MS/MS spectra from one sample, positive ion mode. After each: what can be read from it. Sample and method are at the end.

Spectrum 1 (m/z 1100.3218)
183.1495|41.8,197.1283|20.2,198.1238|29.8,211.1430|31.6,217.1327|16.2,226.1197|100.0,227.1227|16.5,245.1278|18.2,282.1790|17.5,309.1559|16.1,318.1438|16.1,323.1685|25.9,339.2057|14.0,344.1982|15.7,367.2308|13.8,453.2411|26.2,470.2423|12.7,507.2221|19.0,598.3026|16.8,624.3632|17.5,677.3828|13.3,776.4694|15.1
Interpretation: Unknown. RT 5.0 min.

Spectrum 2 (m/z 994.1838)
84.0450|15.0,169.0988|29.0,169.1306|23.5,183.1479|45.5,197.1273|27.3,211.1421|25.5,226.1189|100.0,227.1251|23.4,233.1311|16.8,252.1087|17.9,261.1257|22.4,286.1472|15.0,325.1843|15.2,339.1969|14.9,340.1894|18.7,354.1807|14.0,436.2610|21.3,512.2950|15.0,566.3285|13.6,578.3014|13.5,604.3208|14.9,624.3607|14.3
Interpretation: Small ions: 84.0450 C4H6NO+. Commonly read as 84.0450 (glutamate or glutamine fragment), though other structures fit. RT 5.3 min.

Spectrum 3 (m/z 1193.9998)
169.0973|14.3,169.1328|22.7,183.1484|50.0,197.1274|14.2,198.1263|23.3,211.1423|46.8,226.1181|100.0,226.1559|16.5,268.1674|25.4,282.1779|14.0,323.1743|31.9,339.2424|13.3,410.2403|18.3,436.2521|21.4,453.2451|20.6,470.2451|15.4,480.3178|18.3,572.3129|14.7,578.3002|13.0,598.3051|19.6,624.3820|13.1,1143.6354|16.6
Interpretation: Small ions: 169.0973 C8H13N2O2+. RT 5.0 min.

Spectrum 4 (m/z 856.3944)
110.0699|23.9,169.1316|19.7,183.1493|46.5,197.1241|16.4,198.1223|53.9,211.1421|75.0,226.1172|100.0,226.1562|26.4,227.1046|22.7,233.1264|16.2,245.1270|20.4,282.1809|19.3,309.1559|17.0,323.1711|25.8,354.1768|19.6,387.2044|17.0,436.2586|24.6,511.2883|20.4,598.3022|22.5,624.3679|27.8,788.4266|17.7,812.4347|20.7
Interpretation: Not annotated. RT 5.1 min.

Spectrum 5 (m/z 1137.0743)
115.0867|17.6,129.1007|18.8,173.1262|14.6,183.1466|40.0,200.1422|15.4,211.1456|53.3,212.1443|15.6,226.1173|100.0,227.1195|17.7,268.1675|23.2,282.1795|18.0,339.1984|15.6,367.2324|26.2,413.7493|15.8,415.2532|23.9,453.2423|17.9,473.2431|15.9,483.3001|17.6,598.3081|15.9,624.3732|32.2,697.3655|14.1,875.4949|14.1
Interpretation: Small ions: 115.0867 C5H11N2O+. RT 5.1 min.

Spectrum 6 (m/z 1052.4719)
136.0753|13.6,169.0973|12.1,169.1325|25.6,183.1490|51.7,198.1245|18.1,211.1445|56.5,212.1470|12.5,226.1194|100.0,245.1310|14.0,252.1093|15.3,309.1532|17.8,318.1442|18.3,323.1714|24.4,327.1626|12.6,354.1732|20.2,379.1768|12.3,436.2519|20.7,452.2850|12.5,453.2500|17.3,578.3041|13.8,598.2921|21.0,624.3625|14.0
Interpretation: Small ions: 169.0973 C8H13N2O2+. RT 5.0 min.

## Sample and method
Source: Homo sapiens
Instrument: maXis
Study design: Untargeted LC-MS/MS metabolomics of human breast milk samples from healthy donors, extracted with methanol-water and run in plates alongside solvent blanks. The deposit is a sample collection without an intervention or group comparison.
Run details: material: breast milk; method: positive ESI, C18 RP-UPLC, maXis Impact, 5 uL injection; extract: methanol-water (4:1); clinical group: healthy
MassIVE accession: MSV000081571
